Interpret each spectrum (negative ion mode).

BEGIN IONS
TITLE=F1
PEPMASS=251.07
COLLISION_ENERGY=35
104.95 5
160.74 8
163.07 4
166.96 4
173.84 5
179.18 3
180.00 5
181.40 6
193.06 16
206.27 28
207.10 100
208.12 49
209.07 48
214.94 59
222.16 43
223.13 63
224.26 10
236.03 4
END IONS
Tentative composition C16H11O3-. This scan alone may not settle the call. Retention 4468 s.

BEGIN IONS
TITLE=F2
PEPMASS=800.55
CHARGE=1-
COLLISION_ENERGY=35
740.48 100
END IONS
Tentative composition C43H79NO10P-. The call may need more than this one scan. Retention 4498 s.

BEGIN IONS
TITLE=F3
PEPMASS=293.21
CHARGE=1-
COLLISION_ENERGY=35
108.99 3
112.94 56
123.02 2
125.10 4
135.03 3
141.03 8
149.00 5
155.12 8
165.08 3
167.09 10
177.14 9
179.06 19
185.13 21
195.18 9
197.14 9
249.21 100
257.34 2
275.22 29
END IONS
Tentative composition C18H29O3-. The call may need more than this one scan. Retention 4509 s.

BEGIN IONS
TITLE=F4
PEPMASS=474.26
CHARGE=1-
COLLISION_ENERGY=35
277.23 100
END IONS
A weak lead: LPE 18:3, C23H42NO7P, [M-H]-. The call may need more than this one scan. Retention 4518 s.

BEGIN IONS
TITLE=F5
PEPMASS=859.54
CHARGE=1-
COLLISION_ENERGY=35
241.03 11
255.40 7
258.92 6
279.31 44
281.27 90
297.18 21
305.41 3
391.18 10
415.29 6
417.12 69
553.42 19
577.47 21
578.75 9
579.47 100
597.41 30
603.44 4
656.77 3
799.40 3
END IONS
Tentative composition C45H80O13P-. The call may need more than this one scan. Retention 4522 s.

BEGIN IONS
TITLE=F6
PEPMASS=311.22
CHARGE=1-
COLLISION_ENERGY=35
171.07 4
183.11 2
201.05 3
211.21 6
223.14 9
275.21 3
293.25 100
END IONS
Tentative composition C18H31O4-. The call may need more than this one scan. Retention 4524 s.

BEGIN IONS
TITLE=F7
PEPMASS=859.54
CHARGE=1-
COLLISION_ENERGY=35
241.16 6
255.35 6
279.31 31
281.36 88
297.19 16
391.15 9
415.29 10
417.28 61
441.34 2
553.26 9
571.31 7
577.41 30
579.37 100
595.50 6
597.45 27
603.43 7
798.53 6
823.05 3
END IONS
Tentative composition C45H80O13P-. The call may need more than this one scan. Retention 4578 s.

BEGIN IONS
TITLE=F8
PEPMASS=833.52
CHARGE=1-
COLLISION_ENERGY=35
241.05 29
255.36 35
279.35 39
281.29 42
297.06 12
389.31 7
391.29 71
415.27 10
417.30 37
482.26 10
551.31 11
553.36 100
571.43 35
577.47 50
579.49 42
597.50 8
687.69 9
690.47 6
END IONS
Tentative composition C43H78O13P-. The call may need more than this one scan. Retention 4599 s.

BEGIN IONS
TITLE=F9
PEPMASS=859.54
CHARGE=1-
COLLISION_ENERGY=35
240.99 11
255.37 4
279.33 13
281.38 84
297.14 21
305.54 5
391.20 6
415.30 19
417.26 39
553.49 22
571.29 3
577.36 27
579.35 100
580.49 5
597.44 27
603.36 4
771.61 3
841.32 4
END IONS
Tentative composition C45H80O13P-. The call may need more than this one scan. Retention 4604 s.

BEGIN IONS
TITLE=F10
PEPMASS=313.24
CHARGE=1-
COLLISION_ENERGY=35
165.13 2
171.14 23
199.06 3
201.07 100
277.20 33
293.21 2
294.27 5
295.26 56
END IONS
Tentative composition C18H33O4-. The call may need more than this one scan. Retention 4622 s.

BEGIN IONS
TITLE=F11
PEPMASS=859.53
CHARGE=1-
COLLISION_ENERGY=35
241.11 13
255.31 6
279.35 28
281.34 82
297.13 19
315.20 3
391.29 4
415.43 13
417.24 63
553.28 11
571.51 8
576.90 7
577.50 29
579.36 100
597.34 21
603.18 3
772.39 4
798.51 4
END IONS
Tentative composition C45H80O13P-. The call may need more than this one scan. Retention 4684 s.

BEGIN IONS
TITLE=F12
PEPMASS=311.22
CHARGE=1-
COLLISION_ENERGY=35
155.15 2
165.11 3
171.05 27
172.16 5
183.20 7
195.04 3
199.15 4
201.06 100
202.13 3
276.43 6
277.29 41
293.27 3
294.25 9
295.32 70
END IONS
Tentative composition C18H31O4-. The call may need more than this one scan. Retention 4718 s.

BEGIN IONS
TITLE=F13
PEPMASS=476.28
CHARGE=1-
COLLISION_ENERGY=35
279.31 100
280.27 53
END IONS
Tentative composition C23H43NO7P-. The call may need more than this one scan. Retention 4736 s.

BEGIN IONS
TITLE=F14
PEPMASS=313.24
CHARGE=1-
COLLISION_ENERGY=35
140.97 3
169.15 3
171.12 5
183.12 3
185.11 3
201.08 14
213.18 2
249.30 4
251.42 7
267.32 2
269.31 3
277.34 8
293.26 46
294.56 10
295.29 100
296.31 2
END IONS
Tentative composition C18H33O4-. The call may need more than this one scan. Retention 4767 s.

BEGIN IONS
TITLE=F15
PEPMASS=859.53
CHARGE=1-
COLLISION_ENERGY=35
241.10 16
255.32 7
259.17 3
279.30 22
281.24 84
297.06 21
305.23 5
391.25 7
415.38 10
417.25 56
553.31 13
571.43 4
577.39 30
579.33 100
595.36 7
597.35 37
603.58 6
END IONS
Tentative composition C45H80O13P-. The call may need more than this one scan. Retention 4775 s.

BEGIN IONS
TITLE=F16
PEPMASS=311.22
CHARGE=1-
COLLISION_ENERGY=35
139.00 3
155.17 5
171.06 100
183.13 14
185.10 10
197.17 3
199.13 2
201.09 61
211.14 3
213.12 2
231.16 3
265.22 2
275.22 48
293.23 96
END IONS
Tentative composition C18H31O4-. The call may need more than this one scan. Retention 4792 s.

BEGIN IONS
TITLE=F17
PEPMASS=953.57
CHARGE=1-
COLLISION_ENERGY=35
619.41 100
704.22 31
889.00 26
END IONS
A weak lead: LPE 18:2, C23H44NO7P, [2M-H]-. This ion alone may not settle the call. Retention 4826 s.

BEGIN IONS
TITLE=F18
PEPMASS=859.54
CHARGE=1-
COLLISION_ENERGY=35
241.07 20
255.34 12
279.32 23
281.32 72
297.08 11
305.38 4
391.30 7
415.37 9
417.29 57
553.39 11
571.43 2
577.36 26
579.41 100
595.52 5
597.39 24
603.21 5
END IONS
Tentative composition C45H80O13P-. The call may need more than this one scan. Retention 4882 s.

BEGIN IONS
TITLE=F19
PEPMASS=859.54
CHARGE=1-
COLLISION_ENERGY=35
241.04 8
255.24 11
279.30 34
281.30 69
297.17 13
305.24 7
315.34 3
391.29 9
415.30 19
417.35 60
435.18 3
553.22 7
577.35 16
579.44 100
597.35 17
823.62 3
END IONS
Tentative composition C45H80O13P-. The call may need more than this one scan. Retention 4908 s.

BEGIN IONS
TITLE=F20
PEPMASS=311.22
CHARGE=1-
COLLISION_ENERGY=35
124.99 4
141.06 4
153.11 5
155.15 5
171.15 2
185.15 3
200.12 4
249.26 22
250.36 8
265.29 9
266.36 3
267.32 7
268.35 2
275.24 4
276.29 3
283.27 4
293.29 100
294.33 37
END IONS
Tentative composition C18H31O4-. The call may need more than this one scan. Retention 4955 s.

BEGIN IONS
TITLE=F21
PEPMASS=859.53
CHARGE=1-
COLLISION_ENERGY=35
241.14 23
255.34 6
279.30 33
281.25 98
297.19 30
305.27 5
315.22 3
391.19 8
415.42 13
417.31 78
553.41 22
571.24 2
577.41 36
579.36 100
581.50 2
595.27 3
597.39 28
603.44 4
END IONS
Tentative composition C45H80O13P-. The call may need more than this one scan. Retention 4958 s.

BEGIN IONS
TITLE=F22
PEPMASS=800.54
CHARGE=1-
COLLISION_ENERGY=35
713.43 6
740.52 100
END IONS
Tentative composition C43H79NO10P-. The call may need more than this one scan. Retention 4958 s.

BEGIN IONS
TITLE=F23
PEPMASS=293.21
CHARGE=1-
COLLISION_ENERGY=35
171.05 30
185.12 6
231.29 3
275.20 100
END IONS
Tentative composition C18H29O3-. The call may need more than this one scan. Retention 4979 s.

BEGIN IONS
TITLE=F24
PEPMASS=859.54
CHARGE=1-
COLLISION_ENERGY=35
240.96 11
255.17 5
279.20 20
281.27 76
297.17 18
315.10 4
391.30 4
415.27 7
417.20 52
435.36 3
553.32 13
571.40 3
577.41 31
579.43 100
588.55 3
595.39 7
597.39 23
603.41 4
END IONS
Tentative composition C45H80O13P-. The call may need more than this one scan. Retention 5017 s.

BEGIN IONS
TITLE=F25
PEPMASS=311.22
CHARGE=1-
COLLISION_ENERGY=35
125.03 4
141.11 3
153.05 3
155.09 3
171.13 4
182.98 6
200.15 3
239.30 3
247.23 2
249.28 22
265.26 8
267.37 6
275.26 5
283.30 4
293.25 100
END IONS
Tentative composition C18H31O4-. The call may need more than this one scan. Retention 5018 s.

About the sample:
Listed for the study as a whole: food metagenome, blank sample
Mass spectrometer: LTQ-FT (Thermo Fisher Scientific)
This injection: food: Bread; organism: food metagenome
Title: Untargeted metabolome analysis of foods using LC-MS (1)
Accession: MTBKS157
